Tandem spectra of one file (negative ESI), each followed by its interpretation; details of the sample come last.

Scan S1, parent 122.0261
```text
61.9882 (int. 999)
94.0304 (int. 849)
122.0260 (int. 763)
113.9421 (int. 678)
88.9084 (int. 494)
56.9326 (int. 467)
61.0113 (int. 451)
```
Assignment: Likely inorganic or metal-containing ion. Confidence 0.65. Retention time: 22.3 min. Collision energy 53.

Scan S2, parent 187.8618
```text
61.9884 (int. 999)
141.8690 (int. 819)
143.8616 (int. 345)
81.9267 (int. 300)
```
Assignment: Likely inorganic or metal-containing ion. Confidence 0.65. Retention time: 22.3 min. Collision energy 53.

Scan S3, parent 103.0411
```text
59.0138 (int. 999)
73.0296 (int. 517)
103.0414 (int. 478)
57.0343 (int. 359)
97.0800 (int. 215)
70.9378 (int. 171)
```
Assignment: Unassigned. Retention time: 22.3 min. Collision energy 53.

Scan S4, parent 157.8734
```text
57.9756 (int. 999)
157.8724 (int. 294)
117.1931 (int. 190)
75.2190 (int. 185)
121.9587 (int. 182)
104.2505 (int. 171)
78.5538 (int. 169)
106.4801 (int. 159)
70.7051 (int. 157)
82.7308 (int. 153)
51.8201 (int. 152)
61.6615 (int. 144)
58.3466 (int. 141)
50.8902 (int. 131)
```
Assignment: Likely inorganic or metal-containing ion. This scan alone may not settle the call. Confidence 0.78. Retention time: 22.4 min. Collision energy 53.

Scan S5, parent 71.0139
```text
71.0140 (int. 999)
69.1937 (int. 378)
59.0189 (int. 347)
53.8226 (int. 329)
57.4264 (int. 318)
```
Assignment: Best ion formula, uncertain: C3H3O2-. Another ion of the same compound would help confirm this. Retention time: 22.4 min. Collision energy 53.

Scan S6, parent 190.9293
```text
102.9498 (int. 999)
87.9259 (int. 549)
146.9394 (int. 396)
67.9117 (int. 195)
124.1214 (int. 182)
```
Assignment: Likely inorganic or metal-containing ion. Confidence 0.65. Retention time: 22.5 min. Collision energy 53.

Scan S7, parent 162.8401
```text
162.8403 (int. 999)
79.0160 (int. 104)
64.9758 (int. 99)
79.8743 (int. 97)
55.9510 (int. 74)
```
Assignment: Likely inorganic or metal-containing ion. Confidence 0.65. Retention time: 22.5 min. Collision energy 53.

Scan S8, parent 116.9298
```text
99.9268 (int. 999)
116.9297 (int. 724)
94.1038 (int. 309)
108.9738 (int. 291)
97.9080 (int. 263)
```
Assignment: Likely inorganic or metal-containing ion. Confidence 0.65. The spectrum may be mixed. Retention time: 22.5 min. Collision energy 53.

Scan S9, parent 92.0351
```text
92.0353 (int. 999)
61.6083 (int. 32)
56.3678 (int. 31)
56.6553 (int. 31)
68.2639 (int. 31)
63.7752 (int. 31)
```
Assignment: Best ion formula, uncertain: C2H6NO3-. This scan alone may not settle the call. Retention time: 22.5 min. Collision energy 53.

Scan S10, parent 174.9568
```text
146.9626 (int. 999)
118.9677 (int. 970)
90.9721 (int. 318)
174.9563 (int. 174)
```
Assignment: Reads as calcium adduct ion (CaC3H3O6-). Confidence 0.89. Retention time: 22.6 min. Collision energy 53.

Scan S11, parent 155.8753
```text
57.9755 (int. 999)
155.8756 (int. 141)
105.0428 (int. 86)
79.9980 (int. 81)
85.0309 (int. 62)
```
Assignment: Likely inorganic or metal-containing ion. This scan alone may not settle the call. Confidence 0.78. Retention time: 22.6 min. Collision energy 53.

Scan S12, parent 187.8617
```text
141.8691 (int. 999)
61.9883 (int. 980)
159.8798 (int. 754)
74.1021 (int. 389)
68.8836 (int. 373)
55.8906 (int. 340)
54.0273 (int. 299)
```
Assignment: Likely inorganic or metal-containing ion. This scan alone may not settle the call. Confidence 0.78. Retention time: 22.7 min. Collision energy 53.

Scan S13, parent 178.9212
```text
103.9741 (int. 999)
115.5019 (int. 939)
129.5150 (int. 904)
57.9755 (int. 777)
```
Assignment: Likely inorganic or metal-containing ion. This scan alone may not settle the call. Confidence 0.78. The spectrum may be mixed. Retention time: 22.7 min. Collision energy 53.

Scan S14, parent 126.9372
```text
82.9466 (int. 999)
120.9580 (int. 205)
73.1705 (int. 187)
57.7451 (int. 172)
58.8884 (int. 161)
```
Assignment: Likely inorganic or metal-containing ion. Confidence 0.80. Retention time: 22.7 min. Collision energy 53.

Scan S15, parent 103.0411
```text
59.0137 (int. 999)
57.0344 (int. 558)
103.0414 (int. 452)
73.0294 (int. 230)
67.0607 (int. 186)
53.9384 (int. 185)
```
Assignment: Unassigned. Retention time: 22.7 min. Collision energy 53.

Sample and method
Source: Rattus norvegicus
Mass spectrometer: Thermo Q Exactive Orbitrap
Preparation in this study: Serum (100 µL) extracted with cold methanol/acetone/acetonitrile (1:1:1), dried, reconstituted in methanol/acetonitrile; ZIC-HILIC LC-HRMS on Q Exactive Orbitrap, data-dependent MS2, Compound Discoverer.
Treatment: fluoxetine
Dose: 15 mg/kg/day
Material: serum
Health: control (group housed)
Time: 3 weeks treatment
Study: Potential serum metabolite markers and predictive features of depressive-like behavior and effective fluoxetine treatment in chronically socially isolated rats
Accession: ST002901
